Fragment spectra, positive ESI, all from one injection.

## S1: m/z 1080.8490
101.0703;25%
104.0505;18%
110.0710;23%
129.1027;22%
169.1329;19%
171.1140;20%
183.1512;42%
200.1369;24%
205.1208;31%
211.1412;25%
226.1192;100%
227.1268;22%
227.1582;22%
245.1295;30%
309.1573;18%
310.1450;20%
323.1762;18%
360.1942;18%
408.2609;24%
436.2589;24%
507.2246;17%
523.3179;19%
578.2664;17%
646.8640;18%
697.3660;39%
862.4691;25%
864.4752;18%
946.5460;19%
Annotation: Fragments with one fitting formula: 104.0505 C7H6N+, 101.0703 C4H9N2O+. RT 5.1 min.

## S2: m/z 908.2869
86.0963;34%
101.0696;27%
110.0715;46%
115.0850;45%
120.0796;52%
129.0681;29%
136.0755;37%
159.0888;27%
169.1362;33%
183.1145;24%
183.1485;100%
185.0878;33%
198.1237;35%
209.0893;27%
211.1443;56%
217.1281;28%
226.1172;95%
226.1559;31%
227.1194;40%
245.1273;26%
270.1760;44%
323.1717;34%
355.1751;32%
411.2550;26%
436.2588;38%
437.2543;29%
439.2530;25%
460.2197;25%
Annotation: Fragments with one fitting formula: 101.0696 C4H9N2O+, 86.0963 C5H12N+. RT 5.1 min.

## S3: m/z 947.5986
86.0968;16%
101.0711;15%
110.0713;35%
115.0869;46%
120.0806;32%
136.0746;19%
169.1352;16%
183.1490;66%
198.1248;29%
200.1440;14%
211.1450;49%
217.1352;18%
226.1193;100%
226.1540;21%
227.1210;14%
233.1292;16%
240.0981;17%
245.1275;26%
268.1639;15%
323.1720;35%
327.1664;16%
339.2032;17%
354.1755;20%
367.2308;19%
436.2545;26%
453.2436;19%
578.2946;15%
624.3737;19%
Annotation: Fragments with one fitting formula: 115.0869 C5H11N2O+, 101.0711 C4H9N2O+, 86.0968 C5H12N+. RT 5.0 min.

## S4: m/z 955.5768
101.0612;8% <C5H9O2+>
124.0191;6%
155.0145;7%
184.0687;6%
198.0558;8% <C12H8NO2+>
237.0729;7%
245.2223;6% <C13H29N2O2+>
250.0768;8%
306.2780;22% <C20H36NO+>
315.1346;8%
337.2734;84%
338.2759;21%
340.2466;6% <C19H34NO4+>
361.2280;6%
365.0972;7%
417.2447;8%
460.2811;32%
461.1940;6%
478.2915;100%
479.2954;25%
522.2523;12%
555.1208;6%
648.5385;6%
715.4161;6%
749.0650;8%
791.5870;6%
877.4123;6%
879.8989;6%
Annotation: Best ion formula, uncertain: C46H89N2O14P2+. Likely class: Glycerophospholipids. (p = 0.82). RT 6.3 min.

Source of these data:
Organism: Homo sapiens
Acquired on: maXis
Sample: material: breast milk; method: RPLC positive mode, maXis impact HD
Title: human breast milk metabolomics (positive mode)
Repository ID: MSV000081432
